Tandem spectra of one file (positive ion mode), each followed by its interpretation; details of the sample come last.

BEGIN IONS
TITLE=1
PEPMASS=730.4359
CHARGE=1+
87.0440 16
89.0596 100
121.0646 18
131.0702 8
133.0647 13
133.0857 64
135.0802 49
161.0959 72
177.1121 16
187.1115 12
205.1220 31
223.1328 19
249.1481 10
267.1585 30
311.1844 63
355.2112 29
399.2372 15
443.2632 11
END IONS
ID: Likely formula C37H60O13 ([M+NH4]+, ion C37H64NO13+). RT 240 s.
Peak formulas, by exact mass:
87.0440: C4H7O2+
89.0596: C4H9O2+
121.0646: C8H9O+
131.0702: C6H11O3+
133.0647: C9H9O+
133.0857: C6H13O3+
135.0802: C9H11O+
161.0959: C11H13O+
177.1121: C8H17O4+
187.1115: C13H15O+
205.1220: C13H17O2+
223.1328: C13H19O3+
249.1481: C15H21O3+
267.1585: C15H23O4+
311.1844: C17H27O5+
355.2112: C19H31O6+
399.2372: C21H35O7+
443.2632: C23H39O8+
Possible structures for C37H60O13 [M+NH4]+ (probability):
0.07 CC(C)(c1ccc(OCCOCCOCCOCCO)cc1)c1ccc(OCCOCCOCCOCCOCCOCCOCCO)cc1 (in silico)
0.03 CC(C)(c1ccc(OCCOCCOCCOCCOCCO)cc1)c1ccc(OCCOCCOCCOCCOCCOCCO)cc1 (in silico)
0.90 something else

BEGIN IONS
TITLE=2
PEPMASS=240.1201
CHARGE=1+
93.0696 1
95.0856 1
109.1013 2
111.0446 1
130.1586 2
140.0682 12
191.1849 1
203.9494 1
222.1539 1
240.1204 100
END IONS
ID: Likely formula C10H19NO4 ([M+Na]+, ion C10H19NNaO4+). RT 240 s.
Peak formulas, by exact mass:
93.0696: C7H9+ loss of C3H10NNaO4
95.0856: C7H11+ loss of C3H8NNaO4
109.1013: C8H13+ loss of C2H6NNaO4
111.0446: C6H7O2+ loss of C4H12NNaO2
140.0682: C5H11NNaO2+ loss of C5H8O2
240.1204: C10H19NNaO4+ (precursor)

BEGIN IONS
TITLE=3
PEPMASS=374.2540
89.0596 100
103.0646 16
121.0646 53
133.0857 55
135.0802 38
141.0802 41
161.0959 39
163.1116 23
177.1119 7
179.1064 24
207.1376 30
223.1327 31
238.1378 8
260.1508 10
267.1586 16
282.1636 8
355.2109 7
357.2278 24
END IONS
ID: Losses from the precursor: NH3 to 357.2278. Small ions: 163.1116 C11H15O+, 135.0802 C9H11O+, 133.0857 C6H13O3+, 121.0646 C8H9O+, 89.0596 C4H9O2+. Commonly read as 133.0857 (polyethylene glycol unit), 89.0596 (polyethylene glycol unit), though other structures fit. Tentative formulas, best first: C19H36NO6+, score 0.48. RT 241 s.

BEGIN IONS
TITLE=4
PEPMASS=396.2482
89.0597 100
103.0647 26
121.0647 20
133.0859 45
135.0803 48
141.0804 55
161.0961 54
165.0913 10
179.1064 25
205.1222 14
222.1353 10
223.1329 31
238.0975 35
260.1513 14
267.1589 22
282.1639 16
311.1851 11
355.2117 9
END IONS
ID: Small ions: 165.0913 C10H13O2+, 135.0803 C9H11O+, 133.0859 C6H13O3+, 121.0647 C8H9O+, 89.0597 C4H9O2+. Commonly read as 133.0859 (polyethylene glycol unit), 89.0597 (polyethylene glycol unit), though other structures fit. RT 242 s.

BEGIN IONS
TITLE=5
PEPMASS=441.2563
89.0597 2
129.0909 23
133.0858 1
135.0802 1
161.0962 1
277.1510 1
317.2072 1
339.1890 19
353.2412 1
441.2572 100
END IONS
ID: Small ions: 129.0909 C7H13O2+, 89.0597 C4H9O2+. RT 243 s.

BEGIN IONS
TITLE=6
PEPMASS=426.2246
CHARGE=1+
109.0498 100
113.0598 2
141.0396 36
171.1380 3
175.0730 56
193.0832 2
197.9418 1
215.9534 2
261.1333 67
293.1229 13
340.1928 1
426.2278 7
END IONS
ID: Tentative formulas, best first: C23H33NNaO5+, score 0.12. RT 243 s.

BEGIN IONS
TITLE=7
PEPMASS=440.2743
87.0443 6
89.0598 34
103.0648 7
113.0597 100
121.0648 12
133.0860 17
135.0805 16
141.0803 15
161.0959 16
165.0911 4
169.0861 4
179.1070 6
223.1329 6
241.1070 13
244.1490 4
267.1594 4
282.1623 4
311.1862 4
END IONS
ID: Likely formula C22H37N3O6 ([M+H]+, ion C22H38N3O6+). This scan alone may not settle the call. RT 244 s.
Peak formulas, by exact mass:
87.0443: C4H7O2+
113.0597: C6H9O2+
121.0648: C8H9O+
135.0805: C9H11O+
161.0959: C11H13O+
169.0861: C9H13O3+
179.1070: C11H15O2+
223.1329: C13H19O3+
241.1070: C12H17O5+ loss of C10H21N3O

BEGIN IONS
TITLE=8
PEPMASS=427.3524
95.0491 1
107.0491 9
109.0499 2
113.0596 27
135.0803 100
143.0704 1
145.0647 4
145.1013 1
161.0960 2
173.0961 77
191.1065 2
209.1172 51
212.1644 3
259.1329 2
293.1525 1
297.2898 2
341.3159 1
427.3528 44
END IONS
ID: Tentative composition C24H47N2O4+. This scan alone may not settle the call. RT 244 s.
Peak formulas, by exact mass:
107.0491: C7H7O+
113.0596: C6H9O2+
135.0803: C9H11O+
173.0961: C12H13O+
209.1172: C12H17O3+
427.3528: C24H47N2O4+ (precursor)

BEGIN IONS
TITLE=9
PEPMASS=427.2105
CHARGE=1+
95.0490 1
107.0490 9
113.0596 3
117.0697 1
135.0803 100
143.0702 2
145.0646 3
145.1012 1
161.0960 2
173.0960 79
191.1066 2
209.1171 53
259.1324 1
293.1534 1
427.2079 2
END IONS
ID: [M+H]+ of C25H30O6; a weak lead is C=C(C)C(=O)OCC(O)COc1ccc(C(C)(C)c2ccc(OCC3CO3)cc2)cc1 or something close to it. Likely class: Benzene and substituted derivatives. RT 245 s.
Peak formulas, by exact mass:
107.0490: C7H7O+
135.0803: C9H11O+
173.0960: C12H13O+
209.1171: C12H17O3+
427.2079: C25H31O6+ (precursor)
Possible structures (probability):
0.15 C=C(C)C(=O)OCC(O)COc1ccc(C(C)(C)c2ccc(OCC3CO3)cc2)cc1 as [M+H]+
0.03 C=C(C)C(=O)OCC(O)COc1ccc(C(C)(C)c2ccc(OCC(O)CO)cc2)cc1 as [M+H-H2O]+ (in silico)
0.82 something else

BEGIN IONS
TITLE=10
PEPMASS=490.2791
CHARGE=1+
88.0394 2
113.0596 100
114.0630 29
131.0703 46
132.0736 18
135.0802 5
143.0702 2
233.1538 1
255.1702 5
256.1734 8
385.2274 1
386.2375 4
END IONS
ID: Tentative composition C27H40NO7+. RT 245 s.
Peak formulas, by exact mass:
113.0596: C6H9O2+
131.0703: C6H11O3+
135.0802: C9H11O+
Possible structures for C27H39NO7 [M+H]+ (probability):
0.07 CC(=Cc1coc(C)n1)C1CC2OC2(C)CC=CC(C)C(O)C(C)C(=O)C(C)(C)C(O)CC(=O)O1
0.05 icas#20, CC(CCCCCCCCCC(=O)O)OC1OC(C)C(OC(=O)c2c[nH]c3ccccc23)CC1O
0.88 something else

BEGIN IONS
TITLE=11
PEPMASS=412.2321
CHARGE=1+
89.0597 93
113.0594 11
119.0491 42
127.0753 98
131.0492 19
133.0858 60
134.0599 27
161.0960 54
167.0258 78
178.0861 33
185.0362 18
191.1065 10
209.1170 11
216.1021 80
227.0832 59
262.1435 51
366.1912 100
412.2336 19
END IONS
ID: Likely formula C21H33NO7 ([M+H]+, ion C21H34NO7+). RT 246 s.
Peak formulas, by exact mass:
89.0597: C4H9O2+
113.0594: C6H9O2+
119.0491: C8H7O+
127.0753: C7H11O2+
131.0492: C9H7O+
133.0858: C6H13O3+
134.0599: C8H8NO+
161.0960: C11H13O+
178.0861: C10H12NO2+
191.1065: C12H15O2+
209.1170: C12H17O3+
216.1021: C13H14NO2+ loss of C8H20O5
262.1435: C15H20NO3+ loss of C6H14O4
366.1912: C19H28NO6+ loss of C2H6O
412.2336: C21H34NO7+ (precursor)

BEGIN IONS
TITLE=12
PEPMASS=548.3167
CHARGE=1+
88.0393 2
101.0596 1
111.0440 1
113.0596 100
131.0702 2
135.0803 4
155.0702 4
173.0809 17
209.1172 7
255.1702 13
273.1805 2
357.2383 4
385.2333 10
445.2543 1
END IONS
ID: Small ions: 113.0596 C6H9O2+. Tentative formulas, best first: C25H46N3O10+, score 0.21. RT 246 s.

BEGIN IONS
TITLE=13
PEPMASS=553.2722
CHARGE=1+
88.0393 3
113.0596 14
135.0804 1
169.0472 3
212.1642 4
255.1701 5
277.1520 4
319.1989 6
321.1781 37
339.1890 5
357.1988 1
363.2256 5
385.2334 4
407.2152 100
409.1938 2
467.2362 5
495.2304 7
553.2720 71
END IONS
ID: Losses from the precursor: C6H10O4 to 407.2152. Small ions: 113.0596 C6H9O2+. RT 247 s.

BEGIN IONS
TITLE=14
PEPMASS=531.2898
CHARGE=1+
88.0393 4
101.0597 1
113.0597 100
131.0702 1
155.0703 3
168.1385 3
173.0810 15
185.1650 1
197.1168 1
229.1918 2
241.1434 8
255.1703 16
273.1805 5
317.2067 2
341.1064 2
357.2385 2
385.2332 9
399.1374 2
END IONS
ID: Tentative formulas, best first: C25H43N2O10+, score 0.69. If C25H43N2O10+: peaks explained: 385.2332 C19H33N2O6+, 273.1805 C13H25N2O4+, 255.1703 C13H23N2O3+, 241.1434 C13H21O4+, 173.0810 C8H13O4+, 113.0597 C6H9O2+. RT 247 s.

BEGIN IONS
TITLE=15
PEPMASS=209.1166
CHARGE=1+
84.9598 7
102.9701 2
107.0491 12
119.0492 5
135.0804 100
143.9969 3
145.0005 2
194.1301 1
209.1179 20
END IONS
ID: Ion formula C12H17O3+; adduct and structure open. This scan alone may not settle the call. RT 248 s.
Peak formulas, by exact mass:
107.0491: C7H7O+ loss of C5H10O2
119.0492: C8H7O+ loss of C4H10O2
135.0804: C9H11O+ loss of C3H6O2
209.1179: C12H17O3+ (precursor)

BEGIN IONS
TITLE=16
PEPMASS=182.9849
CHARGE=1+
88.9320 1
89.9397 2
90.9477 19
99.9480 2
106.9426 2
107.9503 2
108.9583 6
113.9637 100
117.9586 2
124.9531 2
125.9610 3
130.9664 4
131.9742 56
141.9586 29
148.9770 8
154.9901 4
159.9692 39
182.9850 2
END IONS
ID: Reads as iron adduct ion (FeC5H7N2O2+). RT 249 s.

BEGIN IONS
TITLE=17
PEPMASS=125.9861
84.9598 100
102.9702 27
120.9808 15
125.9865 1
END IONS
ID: Reads as calcium adduct ion (CaC3H4NO2+). RT 249 s.

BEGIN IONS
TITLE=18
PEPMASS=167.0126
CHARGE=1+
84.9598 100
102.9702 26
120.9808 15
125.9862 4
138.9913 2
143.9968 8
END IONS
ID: Likely inorganic or metal-containing ion. RT 250 s.

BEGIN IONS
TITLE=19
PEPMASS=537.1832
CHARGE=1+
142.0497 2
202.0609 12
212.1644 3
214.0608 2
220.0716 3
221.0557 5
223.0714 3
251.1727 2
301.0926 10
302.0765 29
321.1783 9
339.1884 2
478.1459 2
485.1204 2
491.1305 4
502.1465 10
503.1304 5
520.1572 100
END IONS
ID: Losses from the precursor: NH3 to 520.1572, H2O + NH3 to 502.1465. Tentative formulas, best first: C24H33N4O6S2+, score 0.31; C23H29N4O11+, score 0.26. RT 251 s.

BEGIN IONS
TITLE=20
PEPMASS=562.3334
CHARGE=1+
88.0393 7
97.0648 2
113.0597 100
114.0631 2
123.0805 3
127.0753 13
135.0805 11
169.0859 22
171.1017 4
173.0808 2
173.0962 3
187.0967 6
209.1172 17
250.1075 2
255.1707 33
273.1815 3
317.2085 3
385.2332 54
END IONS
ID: Small ions: 135.0805 C9H11O+, 127.0753 C7H11O2+, 113.0597 C6H9O2+, 88.0393 C3H6NO2+. Tentative formulas, best first: C29H49NNaO8+, score 0.17. RT 252 s.

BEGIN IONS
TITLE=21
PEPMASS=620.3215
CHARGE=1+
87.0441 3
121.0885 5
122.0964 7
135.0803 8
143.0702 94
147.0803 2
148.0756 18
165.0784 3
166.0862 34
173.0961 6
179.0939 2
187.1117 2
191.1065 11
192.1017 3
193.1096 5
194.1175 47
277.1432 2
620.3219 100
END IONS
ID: Tentative composition C36H46NO8+. RT 252 s.
Peak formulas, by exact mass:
122.0964: C8H12N+
135.0803: C9H11O+
143.0702: C7H11O3+
148.0756: C9H10NO+
166.0862: C9H12NO2+
173.0961: C12H13O+
191.1065: C12H15O2+
194.1175: C11H16NO2+
620.3219: C36H46NO8+ (precursor)

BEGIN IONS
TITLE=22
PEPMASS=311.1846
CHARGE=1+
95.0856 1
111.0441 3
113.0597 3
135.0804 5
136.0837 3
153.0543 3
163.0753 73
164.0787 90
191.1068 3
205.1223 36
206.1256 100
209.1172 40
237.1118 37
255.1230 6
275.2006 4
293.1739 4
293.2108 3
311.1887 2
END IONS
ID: Tentative composition C17H27O5+. This scan alone may not settle the call. Some main peaks are unassigned, so the spectrum may be mixed. RT 253 s.

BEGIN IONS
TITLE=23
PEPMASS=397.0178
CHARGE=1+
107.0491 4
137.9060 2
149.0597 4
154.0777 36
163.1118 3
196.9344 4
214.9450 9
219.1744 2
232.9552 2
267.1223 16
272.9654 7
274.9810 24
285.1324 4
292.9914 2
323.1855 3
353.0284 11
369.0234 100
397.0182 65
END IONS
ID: Losses from the precursor: CO to 369.0234, CO2 to 353.0284. Tentative formulas, best first: C19H14BrN2O3+, score 0.30. RT 254 s.

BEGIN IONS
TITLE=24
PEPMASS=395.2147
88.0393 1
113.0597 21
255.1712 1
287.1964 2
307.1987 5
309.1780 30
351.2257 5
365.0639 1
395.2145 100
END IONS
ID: Tentative composition C18H32N2NaO6+. RT 256 s.
Peak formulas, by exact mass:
113.0597: C6H9O2+
287.1964: C14H27N2O4+ loss of C4H5NaO2
307.1987: C15H28N2NaO3+ loss of C3H4O3
309.1780: C14H26N2NaO4+ loss of C4H6O2
351.2257: C17H32N2NaO4+ loss of CO2
395.2145: C18H32N2NaO6+ (precursor)

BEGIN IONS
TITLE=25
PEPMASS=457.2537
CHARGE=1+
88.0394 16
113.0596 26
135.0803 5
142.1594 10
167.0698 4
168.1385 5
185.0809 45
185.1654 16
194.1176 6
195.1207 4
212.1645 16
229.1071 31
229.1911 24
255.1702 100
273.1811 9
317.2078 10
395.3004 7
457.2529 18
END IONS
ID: Tentative composition C22H37N2O8+. RT 256 s.
Peak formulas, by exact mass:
88.0394: C3H6NO2+
113.0596: C6H9O2+
135.0803: C9H11O+
142.1594: C9H20N+
168.1385: C10H18NO+
185.0809: C9H13O4+
185.1654: C10H21N2O+
194.1176: C11H16NO2+
212.1645: C12H22NO2+
229.1071: C11H17O5+
229.1911: C12H25N2O2+
255.1702: C13H23N2O3+
273.1811: C13H25N2O4+ loss of C9H12O4
317.2078: C15H29N2O5+ loss of C7H8O3
457.2529: C22H37N2O8+ (precursor)

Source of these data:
Sample origin: Homo sapiens
Instrument: Q Exactive
Method: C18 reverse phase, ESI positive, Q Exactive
Material: tooth powder
Clinical group: no disease reported
Extract: methanol-water (1:1)
Project: phase2 1000 teeth
Accession: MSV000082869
